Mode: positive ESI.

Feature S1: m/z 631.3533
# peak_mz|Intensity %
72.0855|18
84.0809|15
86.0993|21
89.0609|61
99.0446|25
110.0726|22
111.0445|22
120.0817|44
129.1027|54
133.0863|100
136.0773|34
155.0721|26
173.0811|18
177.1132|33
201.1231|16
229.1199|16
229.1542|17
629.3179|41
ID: By mass alone: 129.1027 C6H13N2O+, 120.0817 C8H10N+, 99.0446 C5H7O2+. It comes off at 3.4 min.

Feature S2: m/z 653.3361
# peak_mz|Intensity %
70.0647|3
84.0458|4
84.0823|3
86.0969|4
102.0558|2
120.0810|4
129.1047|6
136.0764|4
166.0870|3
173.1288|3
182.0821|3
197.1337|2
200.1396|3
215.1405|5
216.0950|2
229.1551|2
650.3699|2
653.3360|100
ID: By mass alone: 136.0764 C8H10NO+, 120.0810 C8H10N+, 86.0969 C5H12N+. It comes off at 3.4 min.

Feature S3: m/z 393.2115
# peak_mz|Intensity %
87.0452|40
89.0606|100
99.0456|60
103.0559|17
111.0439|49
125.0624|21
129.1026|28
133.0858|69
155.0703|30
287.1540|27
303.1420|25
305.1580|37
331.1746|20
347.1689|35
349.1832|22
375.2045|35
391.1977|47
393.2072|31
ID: By mass alone: 89.0606 C4H9O2+, 87.0452 C4H7O2+. It comes off at 3.6 min.

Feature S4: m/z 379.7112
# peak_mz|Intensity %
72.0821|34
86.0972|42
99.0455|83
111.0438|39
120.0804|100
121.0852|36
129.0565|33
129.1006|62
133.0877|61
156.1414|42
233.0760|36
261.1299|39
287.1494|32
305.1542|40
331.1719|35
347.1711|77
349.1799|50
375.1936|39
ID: By mass alone: 120.0804 C8H10N+, 86.0972 C5H12N+. It comes off at 3.6 min.

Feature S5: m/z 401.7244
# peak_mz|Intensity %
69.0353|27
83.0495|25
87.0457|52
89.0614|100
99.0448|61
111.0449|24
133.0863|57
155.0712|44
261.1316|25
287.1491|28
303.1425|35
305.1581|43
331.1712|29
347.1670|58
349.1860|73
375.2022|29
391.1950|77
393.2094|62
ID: By mass alone: 155.0712 C8H11O3+, 99.0448 C5H7O2+, 83.0495 C5H7O+. It comes off at 3.6 min.

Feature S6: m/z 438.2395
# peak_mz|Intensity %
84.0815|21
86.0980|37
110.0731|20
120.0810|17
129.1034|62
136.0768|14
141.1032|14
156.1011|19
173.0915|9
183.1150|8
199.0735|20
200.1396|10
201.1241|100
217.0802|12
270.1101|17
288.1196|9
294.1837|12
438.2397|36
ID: [M+H]+ of C25H31N3O4; best candidate, uncertain: Lunarine, O=C1CCC23C=CC(=O)NCCCCNCCCNC(=O)C=Cc4ccc(c2c4)OC3C1. A better scan would help confirm this. Estimated probability 0.60. It comes off at 3.1 min.
Chance of each structure for C25H31N3O4 [M+H]+: Lunarine, O=C1CCC23C=CC(=O)NCCCCNCCCNC(=O)C=Cc4ccc(c2c4)OC3C1, p=0.60; O=C1CCC23C=CC(=O)NCCCNCCCCNC(=O)C=Cc4ccc(c2c4)OC3C1, p=0.08; other, p=0.32

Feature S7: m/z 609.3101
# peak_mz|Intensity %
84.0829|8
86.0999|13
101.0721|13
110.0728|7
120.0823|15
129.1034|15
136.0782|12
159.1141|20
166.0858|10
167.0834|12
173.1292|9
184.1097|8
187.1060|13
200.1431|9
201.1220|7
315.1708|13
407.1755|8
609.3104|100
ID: By mass alone: 173.1292 C8H17N2O2+, 129.1034 C6H13N2O+, 101.0721 C4H9N2O+. It comes off at 3.4 min.

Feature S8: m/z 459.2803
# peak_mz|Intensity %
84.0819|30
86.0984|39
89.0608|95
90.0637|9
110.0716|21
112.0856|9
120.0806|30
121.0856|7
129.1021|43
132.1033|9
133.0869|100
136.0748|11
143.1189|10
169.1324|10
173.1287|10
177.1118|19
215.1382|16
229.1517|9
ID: By mass alone: 133.0869 C6H13O3+, 89.0608 C4H9O2+, 84.0819 C5H10N+. It comes off at 3.1 min.

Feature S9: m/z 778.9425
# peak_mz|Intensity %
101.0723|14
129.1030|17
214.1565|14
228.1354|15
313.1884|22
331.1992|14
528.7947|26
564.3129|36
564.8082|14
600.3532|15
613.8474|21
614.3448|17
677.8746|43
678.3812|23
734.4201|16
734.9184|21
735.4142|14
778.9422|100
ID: By mass alone: 129.1030 C6H13N2O+. It comes off at 3.2 min.

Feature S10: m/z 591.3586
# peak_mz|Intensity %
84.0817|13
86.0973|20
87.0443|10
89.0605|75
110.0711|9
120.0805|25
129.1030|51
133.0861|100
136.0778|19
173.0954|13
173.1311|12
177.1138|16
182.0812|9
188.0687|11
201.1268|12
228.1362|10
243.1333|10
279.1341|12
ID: By mass alone: 129.1030 C6H13N2O+, 120.0805 C8H10N+, 89.0605 C4H9O2+. It comes off at 3.5 min.

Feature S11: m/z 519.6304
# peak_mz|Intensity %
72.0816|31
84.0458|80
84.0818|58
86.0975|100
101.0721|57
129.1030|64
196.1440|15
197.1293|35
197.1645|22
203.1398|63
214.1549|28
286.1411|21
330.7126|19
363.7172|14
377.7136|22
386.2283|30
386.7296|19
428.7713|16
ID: By mass alone: 129.1030 C6H13N2O+, 86.0975 C5H12N+, 84.0818 C5H10N+. It comes off at 3.2 min.

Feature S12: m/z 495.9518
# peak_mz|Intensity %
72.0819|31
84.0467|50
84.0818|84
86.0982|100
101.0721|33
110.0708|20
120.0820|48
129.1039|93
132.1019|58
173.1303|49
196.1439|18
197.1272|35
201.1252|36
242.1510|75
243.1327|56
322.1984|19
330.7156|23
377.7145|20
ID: By mass alone: 120.0820 C8H10N+, 101.0721 C4H9N2O+, 84.0818 C5H10N+. It comes off at 3.2 min.

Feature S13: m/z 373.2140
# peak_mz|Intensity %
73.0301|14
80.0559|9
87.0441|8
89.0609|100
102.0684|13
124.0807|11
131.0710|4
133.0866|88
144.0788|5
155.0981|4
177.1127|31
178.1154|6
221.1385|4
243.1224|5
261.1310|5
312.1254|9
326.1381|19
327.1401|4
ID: Probably not a sample metabolite as such: magnesium adduct ion, MgC17H35NO4S+. Estimated probability 0.54. It comes off at 3.6 min.

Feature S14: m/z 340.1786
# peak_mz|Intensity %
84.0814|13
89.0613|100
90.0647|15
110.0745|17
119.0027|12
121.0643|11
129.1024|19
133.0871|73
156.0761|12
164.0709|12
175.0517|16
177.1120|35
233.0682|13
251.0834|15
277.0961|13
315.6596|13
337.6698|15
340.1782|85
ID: By mass alone: 133.0871 C6H13O3+, 84.0814 C5H10N+. It comes off at 3.5 min.

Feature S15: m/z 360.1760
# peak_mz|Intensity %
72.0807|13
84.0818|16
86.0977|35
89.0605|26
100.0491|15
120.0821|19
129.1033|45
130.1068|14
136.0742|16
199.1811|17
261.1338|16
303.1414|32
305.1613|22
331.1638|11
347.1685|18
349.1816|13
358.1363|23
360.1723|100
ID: By mass alone: 129.1033 C6H13N2O+, 89.0605 C4H9O2+, 84.0818 C5H10N+. It comes off at 3.5 min.

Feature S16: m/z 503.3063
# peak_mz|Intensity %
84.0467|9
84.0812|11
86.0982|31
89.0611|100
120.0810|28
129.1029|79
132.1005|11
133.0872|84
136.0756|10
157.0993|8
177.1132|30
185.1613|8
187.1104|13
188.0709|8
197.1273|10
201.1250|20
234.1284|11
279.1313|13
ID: By mass alone: 133.0872 C6H13O3+, 129.1029 C6H13N2O+, 120.0810 C8H10N+. It comes off at 3.3 min.

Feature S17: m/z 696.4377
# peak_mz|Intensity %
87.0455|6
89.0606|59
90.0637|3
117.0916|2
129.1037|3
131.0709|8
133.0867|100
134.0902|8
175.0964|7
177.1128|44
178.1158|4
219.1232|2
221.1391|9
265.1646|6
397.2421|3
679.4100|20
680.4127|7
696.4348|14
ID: Main product ions: 679.4100 C30H63O16+, 221.1391 C10H21O5+, 177.1128 C8H17O4+, 133.0867 C6H13O3+, 131.0709 C6H11O3+, 89.0606 C4H9O2+. Likely HO-PEG15-OH, OCCOCCOCCOCCOCCOCCOCCOCCOCCOCCOCCOCCOCCOCCOCCO (C30H62O16, [M+NH4]+). Likely class: Organooxygen compounds. Estimated probability 0.76. It comes off at 3.6 min.
Chance of each structure for C30H62O16 [M+NH4]+: HO-PEG15-OH, OCCOCCOCCOCCOCCOCCOCCOCCOCCOCCOCCOCCOCCOCCOCCO, p=0.76; other, p=0.24

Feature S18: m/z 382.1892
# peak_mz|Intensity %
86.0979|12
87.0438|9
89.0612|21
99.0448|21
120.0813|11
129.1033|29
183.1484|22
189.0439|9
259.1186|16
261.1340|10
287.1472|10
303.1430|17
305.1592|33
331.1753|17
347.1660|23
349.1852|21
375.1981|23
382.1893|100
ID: By mass alone: 129.1033 C6H13N2O+, 120.0813 C8H10N+, 99.0448 C5H7O2+. It comes off at 3.6 min.

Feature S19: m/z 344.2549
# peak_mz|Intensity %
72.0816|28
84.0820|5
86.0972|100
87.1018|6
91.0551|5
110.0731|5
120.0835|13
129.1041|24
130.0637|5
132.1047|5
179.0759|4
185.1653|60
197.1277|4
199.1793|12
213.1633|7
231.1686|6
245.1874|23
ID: Fragment formulas: 185.1653 C10H21N2O+, 86.0972 C5H12N+, 72.0816 C4H10N+. Tentatively Val-Leu-Ile, CCC(C)C(NC(=O)C(CC(C)C)NC(=O)C(N)C(C)C)C(=O)O or a related isomer (C17H33N3O4, [M+H]+). Likely class: Polypeptides. Estimated probability 0.51. It comes off at 3.2 min.
Chance of each structure for C17H33N3O4 [M+H]+: Val-Ile-Ile, CCC(C)C(NC(=O)C(NC(=O)C(N)C(C)C)C(C)CC)C(=O)O, p=0.06; Val-Ile-Leu, CCC(C)C(NC(=O)C(N)C(C)C)C(=O)NC(CC(C)C)C(=O)O, p=0.04; Val-Leu-Ile, CCC(C)C(NC(=O)C(CC(C)C)NC(=O)C(N)C(C)C)C(=O)O, p=0.03; other, p=0.87

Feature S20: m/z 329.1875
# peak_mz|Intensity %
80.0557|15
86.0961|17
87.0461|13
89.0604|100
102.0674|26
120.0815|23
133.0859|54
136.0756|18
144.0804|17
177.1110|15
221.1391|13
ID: Best ion formula, uncertain: C19H25N2O3+. A better scan would help confirm this. Estimated probability 0.74. It comes off at 3.5 min.

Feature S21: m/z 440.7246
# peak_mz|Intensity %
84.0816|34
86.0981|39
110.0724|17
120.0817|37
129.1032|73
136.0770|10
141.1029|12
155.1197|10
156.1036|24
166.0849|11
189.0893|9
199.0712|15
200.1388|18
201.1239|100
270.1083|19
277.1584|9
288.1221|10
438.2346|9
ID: By mass alone: 129.1032 C6H13N2O+, 120.0817 C8H10N+, 84.0816 C5H10N+. It comes off at 3.1 min.

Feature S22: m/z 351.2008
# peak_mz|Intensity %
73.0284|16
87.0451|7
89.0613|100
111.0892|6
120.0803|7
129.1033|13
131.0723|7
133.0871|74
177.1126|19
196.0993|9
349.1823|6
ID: By mass alone: 133.0871 C6H13O3+, 129.1033 C6H13N2O+, 73.0284 C3H5O2+. It comes off at 3.6 min.

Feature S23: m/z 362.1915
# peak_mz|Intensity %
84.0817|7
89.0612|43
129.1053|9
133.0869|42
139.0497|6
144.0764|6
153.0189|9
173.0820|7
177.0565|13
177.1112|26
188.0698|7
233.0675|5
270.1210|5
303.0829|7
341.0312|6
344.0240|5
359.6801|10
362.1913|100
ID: By mass alone: 144.0764 C5H10N3O2+, 133.0869 C6H13O3+, 84.0817 C5H10N+. It comes off at 3.6 min.

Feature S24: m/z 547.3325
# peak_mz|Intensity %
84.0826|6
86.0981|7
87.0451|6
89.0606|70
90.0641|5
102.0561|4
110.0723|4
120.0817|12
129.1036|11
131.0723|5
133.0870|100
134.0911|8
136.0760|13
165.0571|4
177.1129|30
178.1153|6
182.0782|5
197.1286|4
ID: By mass alone: 133.0870 C6H13O3+, 120.0817 C8H10N+, 89.0606 C4H9O2+. It comes off at 3.3 min.

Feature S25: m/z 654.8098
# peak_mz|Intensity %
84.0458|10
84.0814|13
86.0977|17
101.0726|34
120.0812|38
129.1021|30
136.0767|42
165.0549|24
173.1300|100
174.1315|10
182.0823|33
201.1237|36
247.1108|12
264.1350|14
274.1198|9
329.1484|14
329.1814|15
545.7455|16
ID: By mass alone: 136.0767 C8H10NO+, 120.0812 C8H10N+, 84.0814 C5H10N+. It comes off at 3.2 min.

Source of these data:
Species: Homo sapiens
Instrument: maXis
Preparation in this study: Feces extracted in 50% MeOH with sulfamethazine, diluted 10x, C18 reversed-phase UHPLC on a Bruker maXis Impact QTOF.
This injection: method: C18 RP-UHPLC, Bruker maXis Impact; clinical group: HIV infection with opioid and methamphetamine addiction; treatment: with buffer; extract: 50% methanol; material: feces
Study: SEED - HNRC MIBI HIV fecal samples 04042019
Tags: CMI, SEED, HIV, fecal, Human
